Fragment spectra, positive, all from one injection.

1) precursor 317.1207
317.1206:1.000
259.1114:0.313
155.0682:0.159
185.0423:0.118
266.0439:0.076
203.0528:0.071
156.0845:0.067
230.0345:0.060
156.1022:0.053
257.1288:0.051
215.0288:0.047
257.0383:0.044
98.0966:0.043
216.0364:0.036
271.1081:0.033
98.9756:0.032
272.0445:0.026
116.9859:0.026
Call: C12H22NaO8+; most likely C12H22O8 as [M+Na]+. No structure assigned. RT 8.1 min.

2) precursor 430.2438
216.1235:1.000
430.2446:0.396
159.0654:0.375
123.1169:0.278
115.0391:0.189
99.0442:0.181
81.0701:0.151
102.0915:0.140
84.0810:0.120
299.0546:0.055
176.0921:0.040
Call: Likely COC(=O)CCC(=O)OCCN1C(C)(C)CC(OC(=O)CCC(=O)OC)CC1(C)C (C21H35NO8, [M+H]+). Class: Carboxylic acids and derivatives. RT 8.3 min.
Ranked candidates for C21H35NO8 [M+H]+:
COC(=O)CCC(=O)OCCN1C(C)(C)CC(OC(=O)CCC(=O)OC)CC1(C)C 0.77
none of these 0.23
Assigned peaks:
m/z 430.2446 precursor
m/z 216.1235 C10H18NO4+
m/z 176.0921 C7H14NO4+
m/z 159.0654 C7H11O4+
m/z 123.1169 C9H15+
m/z 115.0391 C5H7O3+
m/z 102.0915 C5H12NO+
m/z 99.0442 C5H7O2+
m/z 84.0810 C5H10N+ tetrahydropyridinium (piperidine type)
m/z 81.0701 C6H9+

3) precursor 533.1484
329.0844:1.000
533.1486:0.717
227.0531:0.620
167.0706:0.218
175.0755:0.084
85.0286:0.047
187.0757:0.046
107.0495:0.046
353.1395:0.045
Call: C20H30NaO15+; most likely C20H30O15 as [M+Na]+. No structure assigned. Class: Carboxylic acids and derivatives. RT 8.2 min.
Ranked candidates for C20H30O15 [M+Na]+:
CC(=O)OCC1OC(OC2(COC(C)=O)OC(CO)C(O)C2O)C(OC(C)=O)C(O)C1OC(C)=O 0.10
CC(=O)OCC1OC(OC2(COC(C)=O)OC(CO)C(O)C2O)C(OC(C)=O)C(OC(C)=O)C1O 0.10
none of these 0.80
Assigned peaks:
m/z 533.1486 precursor
m/z 329.0844 C12H18NaO9+
m/z 227.0531 C8H12NaO6+
m/z 187.0757 C12H11O2+
m/z 175.0755 C11H11O2+
m/z 167.0706 C9H11O3+
m/z 107.0495 C7H7O+
m/z 85.0286 C4H5O2+

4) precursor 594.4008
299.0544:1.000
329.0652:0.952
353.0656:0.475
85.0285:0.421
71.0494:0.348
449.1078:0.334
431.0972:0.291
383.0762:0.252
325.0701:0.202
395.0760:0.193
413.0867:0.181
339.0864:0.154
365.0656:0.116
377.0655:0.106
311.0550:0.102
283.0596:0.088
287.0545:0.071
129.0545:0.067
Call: Tentative composition C33H56NO8+. This scan alone may not settle the call. Much of the strong signal is not assigned to this ion. RT 8.3 min.

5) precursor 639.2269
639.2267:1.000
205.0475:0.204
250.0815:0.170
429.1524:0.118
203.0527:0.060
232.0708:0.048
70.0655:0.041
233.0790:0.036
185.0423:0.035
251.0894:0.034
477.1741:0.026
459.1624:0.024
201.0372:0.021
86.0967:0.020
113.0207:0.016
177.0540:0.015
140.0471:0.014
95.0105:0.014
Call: Mass differences fit C6H10O5 to 477.1741, C6H12O6 to 459.1624. Small ions: 86.0967 C5H12N+, 70.0655 C4H8N+. Possible markers: 70.0655 (proline immonium). RT 8.0 min.

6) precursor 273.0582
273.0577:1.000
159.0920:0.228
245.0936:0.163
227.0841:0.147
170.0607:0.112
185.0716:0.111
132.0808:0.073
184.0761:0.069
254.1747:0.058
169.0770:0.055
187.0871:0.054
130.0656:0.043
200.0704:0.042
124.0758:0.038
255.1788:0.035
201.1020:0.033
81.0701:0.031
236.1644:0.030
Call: Unassigned. RT 8.1 min.

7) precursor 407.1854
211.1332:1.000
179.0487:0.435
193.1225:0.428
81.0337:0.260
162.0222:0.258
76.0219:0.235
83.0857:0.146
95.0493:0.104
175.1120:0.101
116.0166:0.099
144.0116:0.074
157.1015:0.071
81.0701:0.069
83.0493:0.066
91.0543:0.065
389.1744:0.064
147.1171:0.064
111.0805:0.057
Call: Tentative composition C17H31N2O7S+. RT 8.1 min.
Assigned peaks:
m/z 389.1744 C17H29N2O6S+ loss of H2O
m/z 211.1332 C12H19O3+ loss of C5H12N2O4S
m/z 193.1225 C12H17O2+
m/z 175.1120 C12H15O+
m/z 162.0222 C5H8NO3S+
m/z 157.1015 C12H13+
m/z 147.1171 C11H15+
m/z 144.0116 C5H6NO2S+
m/z 116.0166 C4H6NOS+
m/z 111.0805 C7H11O+
m/z 95.0493 C6H7O+
m/z 91.0543 C7H7+
m/z 83.0857 C6H11+
m/z 83.0493 C5H7O+
m/z 81.0701 C6H9+
m/z 81.0337 C5H5O+
m/z 76.0219 C2H6NS+

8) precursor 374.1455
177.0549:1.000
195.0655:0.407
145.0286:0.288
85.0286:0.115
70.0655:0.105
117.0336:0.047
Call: Tentatively COc1cc(C=CC(=O)O)ccc1OC1OC(CO)C(O)C(O)C1O or a related isomer (C16H20O9, [M+NH4]+). Class: Organooxygen compounds. RT 8.2 min.
Ranked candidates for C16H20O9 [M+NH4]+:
COc1cc(C=CC(=O)O)ccc1OC1OC(CO)C(O)C(O)C1O 0.61
Feruloyl Hexoside, COc1cc(C=CC(=O)OC2OC(CO)C(O)C(O)C2O)ccc1O 0.12
none of these 0.27
Assigned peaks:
m/z 195.0655 C10H11O4+ loss of C6H13NO5
m/z 177.0549 C10H9O3+ loss of C6H15NO6
m/z 145.0286 C9H5O2+
m/z 117.0336 C8H5O+
m/z 85.0286 C4H5O2+

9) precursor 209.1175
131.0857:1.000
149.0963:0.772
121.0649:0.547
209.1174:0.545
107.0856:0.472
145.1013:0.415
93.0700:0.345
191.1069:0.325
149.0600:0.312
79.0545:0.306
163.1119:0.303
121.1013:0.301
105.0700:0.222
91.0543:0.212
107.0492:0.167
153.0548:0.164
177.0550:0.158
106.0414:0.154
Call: Tentatively 12-hydroxyjasmonic acid, O=C(O)CC1CCC(=O)C1CC=CCCO or a related isomer (C12H18O4, [M+H-H2O]+). RT 8.1 min.
Ranked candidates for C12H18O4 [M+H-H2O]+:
12-hydroxyjasmonic acid, O=C(O)CC1CCC(=O)C1CC=CCCO 0.23
4'-hydroxyjasmonic acid, CC(O)C=CCC1C(=O)CCC1CC(=O)O 0.06
none of these 0.71
Assigned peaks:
m/z 209.1174 precursor
m/z 191.1069 C12H15O2+ loss of H2O
m/z 163.1119 C11H15O+ loss of CH2O2
m/z 153.0548 C8H9O3+ loss of C4H8
m/z 149.0963 C10H13O+ loss of C2H4O2
m/z 149.0600 C9H9O2+ loss of C3H8O
m/z 145.1013 C11H13+ loss of CH2O2 + H2O
m/z 131.0857 C10H11+ loss of C2H6O3
m/z 121.1013 C9H13+ loss of C3H4O3
m/z 121.0649 C8H9O+ loss of C4H8O2
m/z 107.0856 C8H11+ loss of C4H6O3
m/z 107.0492 C7H7O+ loss of C5H10O2
m/z 106.0414 C7H6O+•
m/z 105.0700 C8H9+ loss of C4H8O3
m/z 93.0700 C7H9+ loss of C5H8O3
m/z 91.0543 C7H7+ loss of C5H10O3
m/z 79.0545 C6H7+ loss of C6H10O3

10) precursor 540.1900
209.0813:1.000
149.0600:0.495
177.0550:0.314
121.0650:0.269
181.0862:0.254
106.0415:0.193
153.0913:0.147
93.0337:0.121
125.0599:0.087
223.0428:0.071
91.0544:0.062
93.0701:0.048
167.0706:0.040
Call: Small ions: 125.0599 C7H9O2+, 121.0650 C8H9O+, 93.0337 C6H5O+, 91.0544 C7H7+. Candidate ion formulas, none certain: C25H34NO10S+, score 0.37; C19H35NNaO15+, score 0.17. RT 8.3 min.

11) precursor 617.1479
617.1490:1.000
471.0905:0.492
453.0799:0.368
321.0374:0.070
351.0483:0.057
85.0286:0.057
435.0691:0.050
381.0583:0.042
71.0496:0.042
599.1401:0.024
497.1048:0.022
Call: Likely 2''-O-rhamnosylisoorietin, CC1OC(OC2C(c3c(O)cc4oc(-c5ccc(O)c(O)c5)cc(=O)c4c3O)OC(CO)C(O)C2O)C(O)C(O)C1O or a close isomer (C27H30O15, [M+Na]+). RT 8.3 min.
Ranked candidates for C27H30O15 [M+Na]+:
2''-O-rhamnosylisoorietin, CC1OC(OC2C(c3c(O)cc4oc(-c5ccc(O)c(O)c5)cc(=O)c4c3O)OC(CO)C(O)C2O)C(O)C(O)C1O 0.26
Orientin 2''-O-rhamnoside, CC1OC(OC2C(c3c(O)cc(O)c4c(=O)cc(-c5ccc(O)c(O)c5)oc34)OC(CO)C(O)C2O)C(O)C(O)C1O 0.06
CC1OC(OC2C(c3c(O)cc(O)c4c(=O)c(O)c(-c5ccc(O)cc5)oc34)OC(CO)C(O)C2O)C(O)C(O)C1O 0.03
none of these 0.65
Assigned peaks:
m/z 617.1490 precursor
m/z 599.1401 C27H28NaO14+ loss of H2O
m/z 497.1048 C23H22NaO11+ loss of C4H8O4
m/z 471.0905 C21H20NaO11+ loss of C6H10O4
m/z 453.0799 C21H18NaO10+ loss of C6H12O5
m/z 435.0691 C21H16NaO9+ loss of C6H14O6
m/z 381.0583 C18H14NaO8+
m/z 351.0483 C17H12NaO7+
m/z 321.0374 C16H10NaO6+
m/z 85.0286 C4H5O2+
m/z 71.0496 C4H7O+

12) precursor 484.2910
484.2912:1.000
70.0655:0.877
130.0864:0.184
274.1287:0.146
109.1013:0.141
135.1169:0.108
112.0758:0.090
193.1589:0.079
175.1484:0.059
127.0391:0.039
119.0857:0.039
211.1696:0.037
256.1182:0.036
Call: Tentative composition C25H42NO8+. RT 8.2 min.
Assigned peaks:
m/z 484.2912 precursor
m/z 274.1287 C12H20NO6+
m/z 256.1182 C12H18NO5+
m/z 211.1696 C13H23O2+
m/z 193.1589 C13H21O+
m/z 175.1484 C13H19+
m/z 135.1169 C10H15+
m/z 130.0864 C6H12NO2+
m/z 127.0391 C6H7O3+
m/z 119.0857 C9H11+
m/z 112.0758 C6H10NO+
m/z 109.1013 C8H13+
m/z 70.0655 C4H8N+

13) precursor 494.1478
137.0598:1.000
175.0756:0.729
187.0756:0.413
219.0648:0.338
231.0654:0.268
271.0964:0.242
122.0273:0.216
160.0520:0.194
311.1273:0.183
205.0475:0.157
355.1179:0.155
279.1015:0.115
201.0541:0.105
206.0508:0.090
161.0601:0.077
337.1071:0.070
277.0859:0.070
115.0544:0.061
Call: Tentative composition C23H28NO9S+. This scan alone may not settle the call. RT 8.1 min.
Assigned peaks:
m/z 355.1179 C20H19O6+ loss of C3H9NO3S
m/z 337.1071 C20H17O5+ loss of C3H11NO4S
m/z 311.1273 C19H19O4+ loss of C4H9NO5S
m/z 279.1015 C18H15O3+
m/z 277.0859 C18H13O3+
m/z 271.0964 C16H15O4+
m/z 231.0654 C13H11O4+
m/z 219.0648 C12H11O4+
m/z 201.0541 C12H9O3+
m/z 187.0756 C12H11O2+
m/z 175.0756 C11H11O2+
m/z 161.0601 C10H9O2+
m/z 160.0520 C10H8O2+•
m/z 137.0598 C8H9O2+
m/z 122.0273 C3H8NO2S+
m/z 115.0544 C9H7+

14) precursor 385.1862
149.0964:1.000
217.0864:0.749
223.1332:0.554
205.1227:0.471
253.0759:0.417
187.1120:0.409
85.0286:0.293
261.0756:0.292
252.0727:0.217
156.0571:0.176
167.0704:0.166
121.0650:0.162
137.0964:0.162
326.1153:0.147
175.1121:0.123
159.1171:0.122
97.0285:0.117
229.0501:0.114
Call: C19H29O8+; most likely C19H28O8 as [M+H]+. No structure assigned. RT 8.1 min.
Assigned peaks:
m/z 223.1332 C13H19O3+ loss of C6H10O5
m/z 205.1227 C13H17O2+ loss of C6H12O6
m/z 187.1120 C13H15O+ loss of C6H14O7
m/z 175.1121 C12H15O+
m/z 167.0704 C9H11O3+
m/z 159.1171 C12H15+
m/z 156.0571 C11H8O+•
m/z 149.0964 C10H13O+
m/z 137.0964 C9H13O+
m/z 121.0650 C8H9O+
m/z 97.0285 C5H5O2+
m/z 85.0286 C4H5O2+

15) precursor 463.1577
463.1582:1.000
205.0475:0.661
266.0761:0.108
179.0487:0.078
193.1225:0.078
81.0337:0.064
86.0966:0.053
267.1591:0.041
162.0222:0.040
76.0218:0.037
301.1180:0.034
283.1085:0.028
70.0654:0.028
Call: C21H28NaO10+; most likely C21H28O10 as [M+Na]+. No structure assigned. RT 8.0 min.
Ranked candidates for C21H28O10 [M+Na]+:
COc1cc(C(O)C(CO)Oc2c(OC)cc(C(O)C(O)CO)cc2OC)ccc1O 0.39
none of these 0.61
Assigned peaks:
m/z 463.1582 precursor
m/z 267.1591 C15H23O4+ loss of C6H5NaO6
m/z 266.0761 C11H15NaO6+•
m/z 205.0475 C9H10NaO4+
m/z 193.1225 C12H17O2+
m/z 179.0487 C13H7O+
m/z 81.0337 C5H5O+

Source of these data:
Study organism: Solanum lycopersicum
MS platform: Q Exactive
Extract: methanol-water (1:1)
Method: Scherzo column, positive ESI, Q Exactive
Material: soil
Study: Tomato Endophyte Positive Mode
